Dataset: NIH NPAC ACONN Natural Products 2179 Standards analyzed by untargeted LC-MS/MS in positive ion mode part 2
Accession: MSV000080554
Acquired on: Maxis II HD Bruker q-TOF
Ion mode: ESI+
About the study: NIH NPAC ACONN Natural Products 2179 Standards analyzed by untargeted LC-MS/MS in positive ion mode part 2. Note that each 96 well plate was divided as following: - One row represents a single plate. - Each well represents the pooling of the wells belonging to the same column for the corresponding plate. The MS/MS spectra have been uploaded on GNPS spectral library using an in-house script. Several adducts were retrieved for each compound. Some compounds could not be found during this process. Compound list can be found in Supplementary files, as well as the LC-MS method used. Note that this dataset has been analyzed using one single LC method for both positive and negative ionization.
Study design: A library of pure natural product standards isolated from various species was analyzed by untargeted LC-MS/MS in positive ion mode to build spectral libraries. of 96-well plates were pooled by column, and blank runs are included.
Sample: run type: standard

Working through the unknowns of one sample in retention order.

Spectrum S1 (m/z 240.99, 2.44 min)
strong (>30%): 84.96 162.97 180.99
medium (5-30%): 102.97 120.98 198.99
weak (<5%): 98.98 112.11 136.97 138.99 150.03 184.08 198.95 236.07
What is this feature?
Likely inorganic or metal-containing ion.

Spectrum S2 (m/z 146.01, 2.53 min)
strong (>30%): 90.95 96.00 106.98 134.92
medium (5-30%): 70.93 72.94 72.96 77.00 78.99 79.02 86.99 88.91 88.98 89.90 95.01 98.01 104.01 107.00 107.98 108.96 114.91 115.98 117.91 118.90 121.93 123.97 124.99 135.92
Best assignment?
Likely inorganic or metal-containing ion. A better scan would help confirm this.

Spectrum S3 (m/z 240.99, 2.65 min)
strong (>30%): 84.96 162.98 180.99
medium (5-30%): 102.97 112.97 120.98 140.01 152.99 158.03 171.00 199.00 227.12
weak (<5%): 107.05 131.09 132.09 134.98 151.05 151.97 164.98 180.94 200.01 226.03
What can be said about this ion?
Likely inorganic or metal-containing ion.

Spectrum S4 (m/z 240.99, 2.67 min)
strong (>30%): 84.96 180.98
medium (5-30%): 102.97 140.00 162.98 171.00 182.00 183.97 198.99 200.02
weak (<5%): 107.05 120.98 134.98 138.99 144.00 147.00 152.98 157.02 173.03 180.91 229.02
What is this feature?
Likely inorganic or metal-containing ion.

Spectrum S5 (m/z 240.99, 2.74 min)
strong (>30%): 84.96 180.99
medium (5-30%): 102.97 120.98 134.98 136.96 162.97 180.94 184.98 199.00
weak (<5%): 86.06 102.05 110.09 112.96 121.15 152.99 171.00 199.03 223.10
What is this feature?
Likely inorganic or metal-containing ion.

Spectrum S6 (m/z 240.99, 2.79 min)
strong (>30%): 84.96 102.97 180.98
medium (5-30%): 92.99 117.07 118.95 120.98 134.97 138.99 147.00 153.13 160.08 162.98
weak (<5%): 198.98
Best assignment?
Likely inorganic or metal-containing ion.

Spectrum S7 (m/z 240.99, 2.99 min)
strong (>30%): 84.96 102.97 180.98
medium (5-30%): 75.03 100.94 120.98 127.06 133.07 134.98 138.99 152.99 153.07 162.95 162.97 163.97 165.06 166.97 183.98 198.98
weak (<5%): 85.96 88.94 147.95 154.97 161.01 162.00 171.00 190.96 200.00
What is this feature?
Likely inorganic or metal-containing ion.

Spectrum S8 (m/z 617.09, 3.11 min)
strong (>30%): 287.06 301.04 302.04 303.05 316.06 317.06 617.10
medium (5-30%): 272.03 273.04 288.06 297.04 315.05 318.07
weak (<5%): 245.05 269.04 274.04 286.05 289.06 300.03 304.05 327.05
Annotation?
Ion formula probably C31H21O14+. Class: Flavonoids.

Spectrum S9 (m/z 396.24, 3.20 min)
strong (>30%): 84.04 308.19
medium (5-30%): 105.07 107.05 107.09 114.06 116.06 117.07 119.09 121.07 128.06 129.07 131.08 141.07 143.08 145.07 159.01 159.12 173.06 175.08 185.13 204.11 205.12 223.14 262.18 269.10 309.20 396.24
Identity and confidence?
Ion formula probably C21H34NO6+. Class: Prenol lipids.

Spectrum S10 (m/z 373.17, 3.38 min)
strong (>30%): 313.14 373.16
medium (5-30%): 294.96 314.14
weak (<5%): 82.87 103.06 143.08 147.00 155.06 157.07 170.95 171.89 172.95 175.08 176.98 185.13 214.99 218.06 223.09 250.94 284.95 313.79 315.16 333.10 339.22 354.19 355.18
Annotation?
C19H26NaO6+; most likely C19H26O6 as [M+Na]+. No structure assigned.
Candidates for C19H26O6 [M+Na]+, with the chance of each: CC(=O)OC1CC2C(C)(C)CCCC2(C)C2=C1C(=O)OC2OC(C)=O 0.12; C=C1C(=O)OC2CC(COC(C)=O)=C(C(C)CCCOC(C)=O)CC12 0.06; CC(=O)OC1CC2(C)C3COC(=O)C3=CCC2C(C)(C)C1OC(C)=O 0.06; 1,6-O,O-diacetylbritannilactone, C=C1C(=O)OC2CC(C)=C(C(C)CCCOC(C)=O)C(OC(C)=O)C12 0.05; not listed 0.71

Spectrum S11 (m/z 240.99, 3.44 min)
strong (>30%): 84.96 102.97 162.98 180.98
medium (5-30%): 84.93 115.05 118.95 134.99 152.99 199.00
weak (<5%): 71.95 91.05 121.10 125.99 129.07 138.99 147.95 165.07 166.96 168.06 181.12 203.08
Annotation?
Likely inorganic or metal-containing ion.

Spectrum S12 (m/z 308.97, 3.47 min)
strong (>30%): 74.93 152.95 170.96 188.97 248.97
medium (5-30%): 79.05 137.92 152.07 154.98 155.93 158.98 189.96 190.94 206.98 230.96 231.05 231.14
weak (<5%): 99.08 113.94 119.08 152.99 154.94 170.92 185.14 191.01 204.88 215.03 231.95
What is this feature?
Likely inorganic or metal-containing ion.

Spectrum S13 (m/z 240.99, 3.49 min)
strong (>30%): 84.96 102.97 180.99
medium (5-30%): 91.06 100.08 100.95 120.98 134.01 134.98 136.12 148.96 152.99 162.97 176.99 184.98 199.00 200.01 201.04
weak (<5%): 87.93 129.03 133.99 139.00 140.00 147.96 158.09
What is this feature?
Likely inorganic or metal-containing ion.

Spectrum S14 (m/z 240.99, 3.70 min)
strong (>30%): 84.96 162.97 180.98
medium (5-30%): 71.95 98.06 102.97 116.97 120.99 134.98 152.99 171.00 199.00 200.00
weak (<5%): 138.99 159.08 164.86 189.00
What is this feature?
Likely inorganic or metal-containing ion.

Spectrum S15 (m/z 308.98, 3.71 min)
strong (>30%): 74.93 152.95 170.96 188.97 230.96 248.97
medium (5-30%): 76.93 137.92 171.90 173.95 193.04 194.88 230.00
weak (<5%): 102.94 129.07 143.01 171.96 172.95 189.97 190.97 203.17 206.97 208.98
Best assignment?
Likely inorganic or metal-containing ion.

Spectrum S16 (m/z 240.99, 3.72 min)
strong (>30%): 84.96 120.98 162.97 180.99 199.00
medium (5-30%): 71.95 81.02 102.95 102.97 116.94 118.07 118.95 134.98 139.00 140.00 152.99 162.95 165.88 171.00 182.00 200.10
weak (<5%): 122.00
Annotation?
Likely inorganic or metal-containing ion. A better scan would help confirm this.

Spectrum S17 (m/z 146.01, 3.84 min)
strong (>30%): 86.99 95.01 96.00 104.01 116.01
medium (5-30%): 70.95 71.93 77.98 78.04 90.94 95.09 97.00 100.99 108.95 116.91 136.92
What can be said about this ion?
Likely inorganic or metal-containing ion. A better scan would help confirm this.

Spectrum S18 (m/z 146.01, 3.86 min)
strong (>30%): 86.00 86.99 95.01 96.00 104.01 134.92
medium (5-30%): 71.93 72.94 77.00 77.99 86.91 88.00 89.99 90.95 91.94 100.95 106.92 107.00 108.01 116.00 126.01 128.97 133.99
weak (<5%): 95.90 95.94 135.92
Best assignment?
Likely inorganic or metal-containing ion. A better scan would help confirm this.

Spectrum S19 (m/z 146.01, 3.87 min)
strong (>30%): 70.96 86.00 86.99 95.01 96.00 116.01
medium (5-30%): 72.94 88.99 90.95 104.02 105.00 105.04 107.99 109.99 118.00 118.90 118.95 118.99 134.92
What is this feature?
Likely inorganic or metal-containing ion. A better scan would help confirm this.
